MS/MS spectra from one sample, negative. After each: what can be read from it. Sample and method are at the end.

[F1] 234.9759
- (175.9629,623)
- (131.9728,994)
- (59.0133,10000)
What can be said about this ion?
Low-mass fragments fit 59.0133 C2H3O2-. Formula candidates: C6H4ClN2O6- 0.18. Eluted at 33.0 min.

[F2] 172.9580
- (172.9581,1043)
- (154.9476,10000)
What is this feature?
Reads as inorganic or metal-containing ion. Eluted at 32.9 min.

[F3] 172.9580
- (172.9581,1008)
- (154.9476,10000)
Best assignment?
Reads as inorganic or metal-containing ion. A better scan would help confirm this. Eluted at 34.0 min.

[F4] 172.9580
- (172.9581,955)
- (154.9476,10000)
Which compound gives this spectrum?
Reads as inorganic or metal-containing ion. Eluted at 33.3 min.

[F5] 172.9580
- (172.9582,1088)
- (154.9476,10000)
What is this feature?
Reads as inorganic or metal-containing ion. Eluted at 33.5 min.

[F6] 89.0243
- (89.0243,10000) "precursor"
- (62.9216,320)
- (60.9926,3225) "CHO3- (C2H4 lost)"
- (59.0133,6294) "C2H3O2- (CH2O lost)"
What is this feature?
Ion C3H5O3-, likely [M-H]- of C3H6O3; structure open. Eluted at 33.8 min.
Structure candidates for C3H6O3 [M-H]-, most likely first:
- Methoxyacetic acid, COCC(=O)O 0.07
- 2-methyloxirane-2,3-diol, CC1(O)OC1O 0.07
- oxetane-2,3-diol, OC1COC1O 0.07
- oxetane-2,2-diol, OC1(O)CCO1 0.07
- oxetane-2,4-diol, OC1CC(O)O1 0.07
- not listed 0.65

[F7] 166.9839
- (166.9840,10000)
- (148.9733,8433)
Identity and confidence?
Reads as iron adduct ion (FeC3H11O2S-). Eluted at 34.0 min.

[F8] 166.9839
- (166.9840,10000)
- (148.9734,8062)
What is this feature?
Reads as inorganic or metal-containing ion. Eluted at 33.5 min.

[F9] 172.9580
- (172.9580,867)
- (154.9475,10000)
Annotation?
Reads as inorganic or metal-containing ion. Eluted at 33.1 min.

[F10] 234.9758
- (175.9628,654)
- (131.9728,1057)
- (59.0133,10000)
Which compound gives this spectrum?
Low-mass fragments fit 59.0133 C2H3O2-. Formula candidates: C6H4ClN2O6- 0.11. Eluted at 32.8 min.

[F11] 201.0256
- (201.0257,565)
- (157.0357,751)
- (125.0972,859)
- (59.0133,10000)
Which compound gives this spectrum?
Low-mass fragments fit 59.0133 C2H3O2-. Formula candidates: C5H13O4S2- 0.12. Eluted at 33.9 min.

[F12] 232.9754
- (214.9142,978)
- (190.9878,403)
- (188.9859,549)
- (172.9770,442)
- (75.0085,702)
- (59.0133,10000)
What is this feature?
Low-mass fragments fit 75.0085 C2H3O3-, 59.0133 C2H3O2-. Eluted at 33.1 min.

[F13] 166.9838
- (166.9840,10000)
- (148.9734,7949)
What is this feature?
Reads as iron adduct ion (FeC3H11O2S-). A better scan would help confirm this. Eluted at 32.7 min.

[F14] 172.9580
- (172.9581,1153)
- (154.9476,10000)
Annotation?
Reads as inorganic or metal-containing ion. Eluted at 33.6 min.

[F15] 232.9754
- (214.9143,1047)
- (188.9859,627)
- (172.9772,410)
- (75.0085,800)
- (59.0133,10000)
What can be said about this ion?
Low-mass fragments fit 75.0085 C2H3O3-, 59.0133 C2H3O2-. Eluted at 32.8 min.

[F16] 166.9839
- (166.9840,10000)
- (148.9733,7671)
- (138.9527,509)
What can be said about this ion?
Reads as inorganic or metal-containing ion. A better scan would help confirm this. Eluted at 33.9 min.

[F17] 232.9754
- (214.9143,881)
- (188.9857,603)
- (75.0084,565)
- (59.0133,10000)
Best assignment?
Low-mass fragments fit 75.0084 C2H3O3-, 59.0133 C2H3O2-. Eluted at 33.3 min.

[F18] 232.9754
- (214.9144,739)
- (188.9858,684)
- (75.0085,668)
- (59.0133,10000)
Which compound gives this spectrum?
Low-mass fragments fit 75.0085 C2H3O3-, 59.0133 C2H3O2-. Eluted at 33.4 min.

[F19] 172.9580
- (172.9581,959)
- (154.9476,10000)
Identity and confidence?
Reads as inorganic or metal-containing ion. Eluted at 34.1 min.

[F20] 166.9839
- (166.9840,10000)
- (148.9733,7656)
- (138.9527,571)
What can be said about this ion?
Reads as inorganic or metal-containing ion. A better scan would help confirm this. Eluted at 33.7 min.

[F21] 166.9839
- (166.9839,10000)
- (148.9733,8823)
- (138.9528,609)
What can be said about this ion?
Reads as inorganic or metal-containing ion. Eluted at 33.0 min.

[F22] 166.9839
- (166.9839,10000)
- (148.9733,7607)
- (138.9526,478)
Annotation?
Reads as iron adduct ion (FeC3H11O2S-). A better scan would help confirm this. Eluted at 33.4 min.

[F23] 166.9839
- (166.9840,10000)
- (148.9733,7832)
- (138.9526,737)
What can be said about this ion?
Reads as iron adduct ion (FeC3H11O2S-). A better scan would help confirm this. Eluted at 33.1 min.

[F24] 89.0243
- (89.0243,10000) "precursor"
- (77.0667,281)
- (60.9926,3413) "CHO3- (C2H4 lost)"
- (59.0133,6167) "C2H3O2- (CH2O lost)"
What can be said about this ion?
Ion C3H5O3-, likely [M-H]- of C3H6O3; structure open. Eluted at 32.8 min.
Structure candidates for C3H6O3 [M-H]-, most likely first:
- 2-methyloxirane-2,3-diol, CC1(O)OC1O 0.12
- Methoxyacetic acid, COCC(=O)O 0.08
- oxetane-2,2-diol, OC1(O)CCO1 0.07
- Glyceraldehyde, O=CC(O)CO 0.06
- not listed 0.67

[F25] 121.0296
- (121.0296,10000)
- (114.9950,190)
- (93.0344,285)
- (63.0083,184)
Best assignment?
Ion C7H5O2-, likely [M-H]- of C7H6O2; structure open. Eluted at 32.8 min.

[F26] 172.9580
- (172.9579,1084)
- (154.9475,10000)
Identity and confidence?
Reads as inorganic or metal-containing ion. Eluted at 33.7 min.

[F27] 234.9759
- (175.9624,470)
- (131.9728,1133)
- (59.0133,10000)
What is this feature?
Low-mass fragments fit 59.0133 C2H3O2-. Formula candidates: C6H4ClN2O6- 0.17. Eluted at 33.5 min.

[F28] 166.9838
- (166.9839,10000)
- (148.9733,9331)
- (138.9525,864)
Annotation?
Reads as iron adduct ion (FeC3H11O2S-). A better scan would help confirm this. Eluted at 32.9 min.

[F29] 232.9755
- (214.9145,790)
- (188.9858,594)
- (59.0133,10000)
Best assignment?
Low-mass fragments fit 59.0133 C2H3O2-. Formula candidates: C7H5O7S- 0.55. If right, neutral C7H6O7S, [M-H]-. Eluted at 33.9 min.

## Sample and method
Source: Mus musculus
MS platform: Thermo Exactive Plus Orbitrap
Study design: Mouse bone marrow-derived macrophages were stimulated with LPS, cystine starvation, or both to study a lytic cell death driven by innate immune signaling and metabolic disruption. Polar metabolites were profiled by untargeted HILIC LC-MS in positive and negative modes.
Sample metadata: treatment: medium control (no LPS, complete medium); material: bone marrow-derived macrophages; method: HILIC, negative mode; genotype: wild type; time: 9 h
Project: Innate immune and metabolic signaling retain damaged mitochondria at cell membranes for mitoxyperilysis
